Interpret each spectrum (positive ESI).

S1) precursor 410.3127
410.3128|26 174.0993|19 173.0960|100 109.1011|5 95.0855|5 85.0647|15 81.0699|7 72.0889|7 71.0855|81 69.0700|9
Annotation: The ion is C28H41O2+. The selected precursor is its M+1 isotope peak. Confidence 0.96. Retention time: 7.5 min.

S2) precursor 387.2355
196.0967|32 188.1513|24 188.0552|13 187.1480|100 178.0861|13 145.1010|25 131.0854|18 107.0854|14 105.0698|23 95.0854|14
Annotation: Tentative composition C23H32NO4+. The selected precursor is its M+1 isotope peak. Confidence 0.54. Retention time: 6.9 min.

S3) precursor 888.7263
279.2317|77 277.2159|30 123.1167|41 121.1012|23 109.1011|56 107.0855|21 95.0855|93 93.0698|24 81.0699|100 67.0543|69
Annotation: Low-mass fragments fit 123.1167 C9H15+, 109.1011 C8H13+, 107.0855 C8H11+, 95.0855 C7H11+, 93.0698 C7H9+, 81.0699 C6H9+, 67.0543 C5H7+. No formula scored well. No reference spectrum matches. Retention time: 10.9 min.

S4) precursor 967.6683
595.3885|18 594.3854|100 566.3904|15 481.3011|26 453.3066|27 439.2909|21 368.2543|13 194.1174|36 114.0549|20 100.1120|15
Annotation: Low-mass fragments fit 114.0549 C5H8NO2+, 100.1120 C6H14N+. No formula scored well. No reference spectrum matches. Retention time: 5.6 min.

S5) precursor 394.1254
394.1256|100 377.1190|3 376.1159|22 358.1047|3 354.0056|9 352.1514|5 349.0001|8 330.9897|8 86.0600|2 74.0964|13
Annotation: Likely formula C20H21NO6 ([M+Na]+, ion C20H21NNaO6+). This ion alone may not settle the call. Confidence 0.90. Retention time: 4.5 min.
Assigned peaks: m/z 394.1256 precursor | m/z 376.1159 C20H19NNaO5+ (loss of H2O) | m/z 86.0600 C4H8NO+ | m/z 74.0964 C4H12N+

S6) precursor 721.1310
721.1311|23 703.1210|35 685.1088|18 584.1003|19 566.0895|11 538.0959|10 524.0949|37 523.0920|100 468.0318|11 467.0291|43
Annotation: Mass differences fit H2O to 703.1210, 2 H2O to 685.1088. Ranked ion formulas (unconfirmed): C25H29N4O21+ (96% of fragment height). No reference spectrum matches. Retention time: 5.4 min.

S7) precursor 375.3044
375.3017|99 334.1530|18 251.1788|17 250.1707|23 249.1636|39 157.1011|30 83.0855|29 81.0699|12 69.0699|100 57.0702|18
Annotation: Ranked ion formulas (unconfirmed): C28H39+ (90% of fragment height). Under C28H39+: main product ions: 251.1788 C19H23+, 249.1636 C19H21+, 157.1011 C12H13+, 83.0855 C6H11+, 81.0699 C6H9+, 69.0699 C5H9+, 57.0702 C4H9+. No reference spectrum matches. Retention time: 6.6 min.

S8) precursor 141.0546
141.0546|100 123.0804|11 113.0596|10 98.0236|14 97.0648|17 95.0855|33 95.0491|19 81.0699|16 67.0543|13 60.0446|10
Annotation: Mass differences fit CO to 113.0596, CO2 to 97.0648, CH2O2 to 95.0491, C2H2O3 to 67.0543. Low-mass fragments fit 113.0596 C6H9O2+, 98.0236 C4H4NO2+, 97.0648 C6H9O+, 95.0491 C6H7O+, 81.0699 C6H9+, 67.0543 C5H7+, 60.0446 C2H6NO+. No formula scored well. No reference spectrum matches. Retention time: 3.1 min.

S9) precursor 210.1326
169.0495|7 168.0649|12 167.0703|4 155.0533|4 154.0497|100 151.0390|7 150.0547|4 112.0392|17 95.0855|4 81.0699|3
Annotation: No formula scored well. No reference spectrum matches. Retention time: 6.7 min.

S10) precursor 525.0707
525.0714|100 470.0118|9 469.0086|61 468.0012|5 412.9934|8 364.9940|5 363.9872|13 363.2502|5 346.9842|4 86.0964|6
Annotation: Mass differences fit C4H8 to 469.0086. Low-mass fragments fit 86.0964 C5H12N+. No formula scored well. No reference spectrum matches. Retention time: 4.6 min.

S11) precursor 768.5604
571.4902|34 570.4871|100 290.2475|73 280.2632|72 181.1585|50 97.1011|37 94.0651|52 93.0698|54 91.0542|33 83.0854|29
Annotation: Low-mass fragments fit 97.1011 C7H13+, 94.0651 C6H8N+, 93.0698 C7H9+, 91.0542 C7H7+, 83.0854 C6H11+. Possible markers: 91.0542 (benzyl or tropylium). No formula scored well. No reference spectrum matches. Retention time: 7.8 min.

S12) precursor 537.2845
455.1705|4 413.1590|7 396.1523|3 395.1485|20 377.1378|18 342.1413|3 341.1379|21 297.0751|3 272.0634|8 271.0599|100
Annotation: Ranked ion formulas (unconfirmed): C32H41O7+ (70% of fragment height). Under C32H41O7+: fragments: 413.1590 C23H25O7+, 395.1485 C23H23O6+, 377.1378 C23H21O5+, 341.1379 C20H21O5+, 271.0599 C15H11O5+. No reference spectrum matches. Retention time: 7.7 min.

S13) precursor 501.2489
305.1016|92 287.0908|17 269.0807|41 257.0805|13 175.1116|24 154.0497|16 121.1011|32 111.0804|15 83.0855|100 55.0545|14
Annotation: Low-mass fragments fit 154.0497 C7H8NO3+, 111.0804 C7H11O+, 83.0855 C6H11+, 55.0545 C4H7+. Ranked ion formulas (unconfirmed): C28H37O8+ (92% of fragment height). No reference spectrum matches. Retention time: 3.9 min.

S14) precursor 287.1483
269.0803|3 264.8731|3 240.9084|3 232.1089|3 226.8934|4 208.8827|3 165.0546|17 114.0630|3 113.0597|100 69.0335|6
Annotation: Tentatively C=C(C)C(=O)OCCOCCOCCOC(=O)C(=C)C (C14H22O6, [M+H]+). Confidence 0.68. Retention time: 12.2 min.
Assigned peaks: m/z 113.0597 C6H9O2+ (loss of C8H14O4) | m/z 69.0335 C4H5O+
Chance of each structure for C14H22O6 [M+H]+: C=C(C)C(=O)OCCOCCOCCOC(=O)C(=C)C: 0.68 | none of these: 0.32

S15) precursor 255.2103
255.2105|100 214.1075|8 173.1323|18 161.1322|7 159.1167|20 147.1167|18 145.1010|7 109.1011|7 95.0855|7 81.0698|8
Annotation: Low-mass fragments fit 173.1323 C13H17+, 161.1322 C12H17+, 159.1167 C12H15+, 147.1167 C11H15+, 145.1010 C11H13+, 109.1011 C8H13+, 95.0855 C7H11+, 81.0698 C6H9+. No formula scored well. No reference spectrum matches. Retention time: 10.8 min.

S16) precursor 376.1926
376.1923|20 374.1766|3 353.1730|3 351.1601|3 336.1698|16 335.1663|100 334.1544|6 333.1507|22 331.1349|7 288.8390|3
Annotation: Ranked ion formulas (unconfirmed): C21H30NO3S+ (46% of fragment height). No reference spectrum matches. Retention time: 12.3 min.

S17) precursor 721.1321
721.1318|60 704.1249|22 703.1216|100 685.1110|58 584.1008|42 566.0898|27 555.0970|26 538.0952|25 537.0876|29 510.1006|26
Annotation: Mass differences fit H2O to 703.1216, 2 H2O to 685.1110. No formula scored well. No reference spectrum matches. Retention time: 5.0 min.

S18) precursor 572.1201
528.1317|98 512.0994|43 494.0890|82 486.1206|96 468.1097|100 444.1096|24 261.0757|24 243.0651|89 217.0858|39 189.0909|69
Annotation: Mass differences fit CO2 to 528.1317, C2H4O2 to 512.0994, C3H2O3 to 486.1206. Ranked ion formulas (unconfirmed): C18H26N3O18+ (94% of fragment height). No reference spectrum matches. Retention time: 4.2 min.

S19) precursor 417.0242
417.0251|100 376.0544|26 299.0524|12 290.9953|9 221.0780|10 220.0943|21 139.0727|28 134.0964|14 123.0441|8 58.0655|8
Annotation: Low-mass fragments fit 134.0964 C9H12N+, 123.0441 C7H7O2+, 58.0655 C3H8N+. No formula scored well. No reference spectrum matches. Retention time: 3.3 min.

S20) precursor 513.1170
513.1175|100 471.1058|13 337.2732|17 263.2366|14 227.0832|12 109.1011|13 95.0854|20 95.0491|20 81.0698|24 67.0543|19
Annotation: Likely formula C29H20O9 ([M+H]+, ion C29H21O9+). This scan alone may not settle the call. Confidence 0.71. Retention time: 6.5 min.
Assigned peaks: m/z 513.1175 precursor | m/z 471.1058 C27H19O8+ (loss of C2H2O) | m/z 95.0491 C6H7O+ | m/z 81.0698 C6H9+ | m/z 67.0543 C5H7+

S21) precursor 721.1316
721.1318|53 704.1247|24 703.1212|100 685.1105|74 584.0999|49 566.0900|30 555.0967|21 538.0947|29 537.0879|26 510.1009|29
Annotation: Mass differences fit H2O to 703.1212, 2 H2O to 685.1105. No formula scored well. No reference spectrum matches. Retention time: 4.4 min.

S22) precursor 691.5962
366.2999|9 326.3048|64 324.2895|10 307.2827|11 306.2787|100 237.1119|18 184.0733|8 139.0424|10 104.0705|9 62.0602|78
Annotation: Low-mass fragments fit 104.0705 C4H10NO2+, 62.0602 C2H8NO+. Ranked ion formulas (unconfirmed): C42H79N2O5+ (82% of fragment height). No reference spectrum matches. Retention time: 7.8 min.

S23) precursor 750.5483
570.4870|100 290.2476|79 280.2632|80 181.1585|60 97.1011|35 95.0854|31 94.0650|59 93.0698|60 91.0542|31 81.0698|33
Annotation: Mass differences fit C6H12O6 to 570.4870. Low-mass fragments fit 97.1011 C7H13+, 95.0854 C7H11+, 94.0650 C6H8N+, 93.0698 C7H9+, 91.0542 C7H7+, 81.0698 C6H9+. Possible markers: 91.0542 (benzyl or tropylium). Ranked ion formulas (unconfirmed): C43H76NO9+ (96% of fragment height). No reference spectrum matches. Retention time: 7.9 min.

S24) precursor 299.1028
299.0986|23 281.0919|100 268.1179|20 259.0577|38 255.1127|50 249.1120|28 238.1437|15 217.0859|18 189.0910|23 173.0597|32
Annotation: Tentative composition C16H15N2O4+. Confidence 0.68. Retention time: 3.8 min.
Assigned peaks: m/z 281.0919 C16H13N2O3+ (loss of H2O) | m/z 255.1127 C15H15N2O2+ (loss of CO2) | m/z 217.0859 C13H13O3+ (loss of C3H2N2O) | m/z 189.0910 C12H13O2+ (loss of C4H2N2O2) | m/z 173.0597 C11H9O2+ (loss of C5H6N2O2)
Chance of each structure for C16H14N2O4 [M+H]+: amlexanox, CC(C)c1ccc2oc3nc(N)c(C(=O)O)cc3c(=O)c2c1: 0.26 | none of these: 0.74

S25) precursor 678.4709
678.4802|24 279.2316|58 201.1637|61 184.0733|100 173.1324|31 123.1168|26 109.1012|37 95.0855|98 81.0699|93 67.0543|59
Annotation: Low-mass fragments fit 173.1324 C13H17+, 123.1168 C9H15+, 109.1012 C8H13+, 95.0855 C7H11+, 81.0699 C6H9+, 67.0543 C5H7+. Ranked ion formulas (unconfirmed): C35H69NO9P+ (100% of fragment height); C42H64NO6+ (100% of fragment height). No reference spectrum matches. Retention time: 7.5 min.

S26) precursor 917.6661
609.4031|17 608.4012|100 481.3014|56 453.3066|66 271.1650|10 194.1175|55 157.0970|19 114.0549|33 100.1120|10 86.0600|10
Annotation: Low-mass fragments fit 157.0970 C7H13N2O2+, 114.0549 C5H8NO2+, 100.1120 C6H14N+, 86.0600 C4H8NO+. No formula scored well. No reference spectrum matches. Retention time: 5.8 min.

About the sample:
Organism or sample type: Alternaria
Mass spectrometer: Q Exactive
Study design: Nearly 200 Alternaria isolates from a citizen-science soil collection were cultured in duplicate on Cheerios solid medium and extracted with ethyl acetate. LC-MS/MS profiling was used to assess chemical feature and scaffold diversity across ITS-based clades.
Time: 3 weeks
Extract: ethyl acetate
Method: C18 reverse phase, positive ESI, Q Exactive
Material: fungal culture extract
Study: Chemical and Genetic Fungal Diversity
